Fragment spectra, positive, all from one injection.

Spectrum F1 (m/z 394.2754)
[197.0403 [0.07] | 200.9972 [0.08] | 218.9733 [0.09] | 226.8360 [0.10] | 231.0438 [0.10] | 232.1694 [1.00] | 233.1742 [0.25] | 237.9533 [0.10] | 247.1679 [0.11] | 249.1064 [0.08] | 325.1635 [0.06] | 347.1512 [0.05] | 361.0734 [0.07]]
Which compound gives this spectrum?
Formula candidates: C26H36NO2+, score 0.08. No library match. Retention time: 5.2 min.

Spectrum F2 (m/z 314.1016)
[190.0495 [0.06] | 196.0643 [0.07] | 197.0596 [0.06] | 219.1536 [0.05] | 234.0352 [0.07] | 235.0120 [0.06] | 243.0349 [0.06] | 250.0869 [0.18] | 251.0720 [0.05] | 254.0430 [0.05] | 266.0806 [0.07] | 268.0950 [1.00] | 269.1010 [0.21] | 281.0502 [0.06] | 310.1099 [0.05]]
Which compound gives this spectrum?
The ion is C17H16NO5+. A better scan would help confirm this. Retention time: 3.7 min.

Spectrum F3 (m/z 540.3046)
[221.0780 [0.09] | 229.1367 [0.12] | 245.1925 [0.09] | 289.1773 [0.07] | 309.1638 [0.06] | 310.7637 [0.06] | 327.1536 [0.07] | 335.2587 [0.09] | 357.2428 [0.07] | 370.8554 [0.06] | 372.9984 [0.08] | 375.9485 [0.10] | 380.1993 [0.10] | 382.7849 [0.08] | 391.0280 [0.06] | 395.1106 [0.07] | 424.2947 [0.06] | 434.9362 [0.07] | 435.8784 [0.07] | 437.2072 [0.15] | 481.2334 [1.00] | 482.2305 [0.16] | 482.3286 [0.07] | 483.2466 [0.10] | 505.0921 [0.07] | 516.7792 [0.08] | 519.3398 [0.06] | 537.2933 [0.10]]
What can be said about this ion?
A weak lead: LPC 18:3, C26H48NO7P, [M+Na]+. Estimated probability 0.58. Retention time: 6.0 min.
Peak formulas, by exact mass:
- 221.0780 C10H14NaO4+
- 289.1773 C16H26NaO3+
- 335.2587 C21H35O3+
- 357.2428 C23H33O3+ (loss of C3H15NNaO4P)
- 424.2947 C22H44NNaO3P+ (loss of C4H4O4)
- 437.2072 C21H35NaO6P+ (loss of C5H13NO)
- 481.2334 C23H39NaO7P+ (loss of C3H9N)
- 483.2466 C23H41NaO7P+ (loss of C3H7N)

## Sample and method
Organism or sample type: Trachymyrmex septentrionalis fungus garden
Mass spectrometer: maXis
Run details: method: C18 reversed phase, ESI, maXis Q-TOF; material: fungus garden; extract: dichloromethane/methanol
Project: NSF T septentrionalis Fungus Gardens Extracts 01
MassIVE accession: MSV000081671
